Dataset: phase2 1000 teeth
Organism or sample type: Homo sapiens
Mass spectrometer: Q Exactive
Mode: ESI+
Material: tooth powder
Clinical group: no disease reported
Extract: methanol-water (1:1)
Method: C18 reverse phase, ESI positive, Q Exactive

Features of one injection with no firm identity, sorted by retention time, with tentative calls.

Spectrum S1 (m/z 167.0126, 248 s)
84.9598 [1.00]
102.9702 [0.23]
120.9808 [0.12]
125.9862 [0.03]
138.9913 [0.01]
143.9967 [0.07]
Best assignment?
Reads as inorganic or metal-containing ion.

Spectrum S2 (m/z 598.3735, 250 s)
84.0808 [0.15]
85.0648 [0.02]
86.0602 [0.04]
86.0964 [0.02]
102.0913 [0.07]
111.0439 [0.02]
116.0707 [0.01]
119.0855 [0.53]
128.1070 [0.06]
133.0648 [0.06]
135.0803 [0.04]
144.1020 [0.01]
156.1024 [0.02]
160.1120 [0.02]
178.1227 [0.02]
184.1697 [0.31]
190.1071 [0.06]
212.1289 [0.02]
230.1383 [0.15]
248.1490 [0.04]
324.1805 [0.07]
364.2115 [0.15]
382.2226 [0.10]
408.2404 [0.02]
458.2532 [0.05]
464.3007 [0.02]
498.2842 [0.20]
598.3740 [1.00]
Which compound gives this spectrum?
Tentative formulas, best first: C35H52NO7+ (score 0.78, explains 100%). If C35H52NO7+: main product ions: 498.2842 C29H40NO6+, 458.2532 C26H36NO6+, 382.2226 C20H32NO6+, 364.2115 C20H30NO5+, 324.1805 C17H26NO5+, 248.1490 C11H22NO5+, 230.1383 C11H20NO4+, 190.1071 C8H16NO4+, 184.1697 C11H22NO+, 156.1024 C8H14NO2+, 135.0803 C9H11O+, 133.0648 C9H9O+, 119.0855 C9H11+, 111.0439 C6H7O2+, 85.0648 C5H9O+. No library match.

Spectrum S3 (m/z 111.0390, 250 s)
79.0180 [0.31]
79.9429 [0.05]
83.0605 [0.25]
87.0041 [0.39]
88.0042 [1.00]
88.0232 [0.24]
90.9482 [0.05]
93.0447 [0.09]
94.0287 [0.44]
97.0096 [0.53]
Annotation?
Formula: undetermined. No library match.

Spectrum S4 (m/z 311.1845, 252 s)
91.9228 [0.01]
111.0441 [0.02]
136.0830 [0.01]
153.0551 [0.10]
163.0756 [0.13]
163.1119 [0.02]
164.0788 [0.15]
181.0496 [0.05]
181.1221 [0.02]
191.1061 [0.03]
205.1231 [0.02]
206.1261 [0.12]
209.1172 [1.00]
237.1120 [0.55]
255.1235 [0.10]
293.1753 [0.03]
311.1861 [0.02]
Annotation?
Ion C17H27O5+, likely [M+H]+ of C17H26O5; structure open.
Fragment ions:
- 311.1861 C17H27O5+ precursor
- 255.1235 C13H19O5+ loss of C4H8
- 237.1120 C13H17O4+ loss of C4H10O
- 209.1172 C12H17O3+
- 181.0496 C9H9O4+
- 163.0756 C10H11O2+
- 153.0551 C8H9O3+

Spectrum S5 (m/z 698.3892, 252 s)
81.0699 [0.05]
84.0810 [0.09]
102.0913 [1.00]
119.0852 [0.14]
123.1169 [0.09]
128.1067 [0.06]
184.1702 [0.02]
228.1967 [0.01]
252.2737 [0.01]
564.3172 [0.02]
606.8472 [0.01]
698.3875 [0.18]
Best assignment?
Tentative formulas, best first: C39H56NO10+ (score 0.55, explains 93%). If C39H56NO10+: main product ions: 128.1067 C7H14NO+, 123.1169 C9H15+, 119.0852 C9H11+, 102.0913 C5H12NO+, 84.0810 C5H10N+, 81.0699 C6H9+. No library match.

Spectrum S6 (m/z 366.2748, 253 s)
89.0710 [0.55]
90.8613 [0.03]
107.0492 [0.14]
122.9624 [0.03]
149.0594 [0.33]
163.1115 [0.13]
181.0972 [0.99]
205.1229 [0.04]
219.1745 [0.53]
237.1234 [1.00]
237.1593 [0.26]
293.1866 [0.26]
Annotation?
[M+NH4]+ of C20H32N2O3, probably CCC(=O)NNC(=O)CCc1cc(C(C)(C)C)c(O)c(C(C)(C)C)c1.
Fragment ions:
- 293.1866 C16H25N2O3+ from *c1cc(CCC(=O)NNC(=O)CC)cc(C(C)(C)C)c1O
- 237.1593 C13H21N2O2+
- 237.1234 C12H17N2O3+
- 219.1745 C15H23O+ from *Cc1cc(C(C)(C)C)c(O)c(C(C)(C)C)c1
- 205.1229 C13H17O2+
- 181.0972 C9H13N2O2+
- 163.1115 C11H15O+
- 149.0594 C9H9O2+
- 107.0492 C7H7O+ hydroxybenzyl
- 89.0710 C3H9N2O+
Chance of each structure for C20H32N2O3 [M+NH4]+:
- CCC(=O)NNC(=O)CCc1cc(C(C)(C)C)c(O)c(C(C)(C)C)c1: 0.75
- none of these: 0.25

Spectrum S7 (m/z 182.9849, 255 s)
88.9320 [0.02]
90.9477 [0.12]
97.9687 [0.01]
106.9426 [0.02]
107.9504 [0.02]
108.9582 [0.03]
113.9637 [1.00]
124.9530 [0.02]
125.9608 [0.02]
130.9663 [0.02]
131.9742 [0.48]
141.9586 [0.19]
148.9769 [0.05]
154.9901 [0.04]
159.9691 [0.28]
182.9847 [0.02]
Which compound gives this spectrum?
Reads as inorganic or metal-containing ion.

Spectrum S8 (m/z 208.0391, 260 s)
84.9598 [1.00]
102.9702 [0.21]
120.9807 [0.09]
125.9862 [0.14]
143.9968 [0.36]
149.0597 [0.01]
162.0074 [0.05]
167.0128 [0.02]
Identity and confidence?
Likely calcium adduct ion: CaC7H10N3O2+.

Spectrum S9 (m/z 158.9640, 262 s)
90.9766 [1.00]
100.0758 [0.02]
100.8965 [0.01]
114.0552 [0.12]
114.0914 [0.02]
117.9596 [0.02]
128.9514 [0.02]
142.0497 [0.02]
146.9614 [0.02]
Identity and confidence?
Reads as inorganic or metal-containing ion.

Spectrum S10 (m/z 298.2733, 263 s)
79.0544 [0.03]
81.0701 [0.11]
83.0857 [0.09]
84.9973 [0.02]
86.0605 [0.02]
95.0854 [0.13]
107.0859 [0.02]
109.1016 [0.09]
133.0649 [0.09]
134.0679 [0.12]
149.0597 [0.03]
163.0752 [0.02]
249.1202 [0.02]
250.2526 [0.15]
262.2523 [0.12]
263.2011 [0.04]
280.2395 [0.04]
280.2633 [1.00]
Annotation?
A weak lead: SPB 18:2;O2, C18H35NO2, [M+H]+.
Fragment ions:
- 280.2633 C18H34NO+ loss of H2O
- 262.2523 C18H32N+ loss of 2 H2O
- 250.2526 C17H32N+ loss of CH4O2
- 109.1016 C8H13+
- 95.0854 C7H11+
- 83.0857 C6H11+
- 81.0701 C6H9+

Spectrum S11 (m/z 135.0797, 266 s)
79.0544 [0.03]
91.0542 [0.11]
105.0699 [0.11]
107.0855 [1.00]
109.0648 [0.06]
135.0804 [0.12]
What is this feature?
Ion C9H11O+, likely [M+H]+ of C9H10O; structure open. Likely class: Benzene and substituted derivatives.
Fragment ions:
- 135.0804 C9H11O+ precursor
- 109.0648 C7H9O+ loss of C2H2
- 107.0855 C8H11+ loss of CO
- 105.0699 C8H9+ loss of CH2O
- 91.0542 C7H7+ loss of C2H4O
Chance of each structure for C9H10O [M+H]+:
- 3,4-Dimethylbenzaldehyde, Cc1ccc(C=O)cc1C: 0.15
- 2,4-Dimethylbenzaldehyde, Cc1ccc(C=O)c(C)c1: 0.07
- 3,5-Dimethylbenzaldehyde, Cc1cc(C)cc(C=O)c1: 0.04
- none of these: 0.74

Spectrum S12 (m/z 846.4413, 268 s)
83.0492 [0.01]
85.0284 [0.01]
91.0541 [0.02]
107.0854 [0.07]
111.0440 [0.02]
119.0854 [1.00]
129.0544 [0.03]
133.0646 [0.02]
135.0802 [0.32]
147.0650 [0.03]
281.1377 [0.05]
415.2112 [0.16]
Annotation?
[2M+NH4]+ of C24H30O6; a weak lead is Dimethyldibenzylidene sorbitol, Cc1ccc(C2OC3COC(c4ccc(C)c(C)c4)OC3C(C(O)CO)O2)cc1C or something close to it. This ion alone may not settle the call.
Fragment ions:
- 415.2112 C24H31O6+
- 281.1377 C15H21O5+
- 135.0802 C9H11O+
- 119.0854 C9H11+
- 107.0854 C8H11+

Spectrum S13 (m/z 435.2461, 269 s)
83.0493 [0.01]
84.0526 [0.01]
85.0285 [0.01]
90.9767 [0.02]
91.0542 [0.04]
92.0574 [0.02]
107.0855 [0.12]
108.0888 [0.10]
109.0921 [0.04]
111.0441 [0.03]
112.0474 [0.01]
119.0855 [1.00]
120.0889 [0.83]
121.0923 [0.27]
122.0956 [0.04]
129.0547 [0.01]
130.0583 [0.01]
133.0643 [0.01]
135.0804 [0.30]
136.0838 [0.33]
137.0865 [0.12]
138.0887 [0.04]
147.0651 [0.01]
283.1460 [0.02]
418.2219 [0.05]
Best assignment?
Small ions: 135.0804 C9H11O+, 119.0855 C9H11+, 107.0855 C8H11+. Tentative formulas, best first: C21H36N2NaO6+ (score 0.14, explains 70%). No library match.

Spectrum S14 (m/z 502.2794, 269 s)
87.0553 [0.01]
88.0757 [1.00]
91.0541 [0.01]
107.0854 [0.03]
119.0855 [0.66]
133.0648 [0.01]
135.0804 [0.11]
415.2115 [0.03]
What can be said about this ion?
The ion is C28H40NO7+. A better scan would help confirm this.
Fragment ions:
- 135.0804 C9H11O+
- 119.0855 C9H11+

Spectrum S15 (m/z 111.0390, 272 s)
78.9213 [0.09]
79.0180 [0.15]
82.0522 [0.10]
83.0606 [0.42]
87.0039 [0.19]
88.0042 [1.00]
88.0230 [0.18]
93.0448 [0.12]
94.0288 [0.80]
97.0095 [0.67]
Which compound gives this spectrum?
Formula: undetermined. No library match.

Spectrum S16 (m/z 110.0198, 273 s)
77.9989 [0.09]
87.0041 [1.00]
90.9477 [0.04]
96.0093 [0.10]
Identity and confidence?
Likely magnesium adduct ion: MgC2H4N3O+.

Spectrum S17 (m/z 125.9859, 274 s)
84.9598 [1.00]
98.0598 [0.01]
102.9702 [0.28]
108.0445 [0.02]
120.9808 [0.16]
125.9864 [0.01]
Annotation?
Likely calcium adduct ion: CaC3H4NO2+.

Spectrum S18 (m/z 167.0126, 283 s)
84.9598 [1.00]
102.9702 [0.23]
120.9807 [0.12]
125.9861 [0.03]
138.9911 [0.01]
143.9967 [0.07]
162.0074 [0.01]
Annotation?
Reads as inorganic or metal-containing ion.

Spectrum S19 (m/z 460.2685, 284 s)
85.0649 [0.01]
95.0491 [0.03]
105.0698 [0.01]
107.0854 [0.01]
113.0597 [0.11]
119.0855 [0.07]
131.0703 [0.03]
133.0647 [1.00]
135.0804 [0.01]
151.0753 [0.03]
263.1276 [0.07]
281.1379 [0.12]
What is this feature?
Best ion formula, uncertain: C26H38NO6+.
Fragment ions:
- 281.1379 C15H21O5+
- 263.1276 C15H19O4+
- 133.0647 C9H9O+
- 119.0855 C9H11+
- 113.0597 C6H9O2+
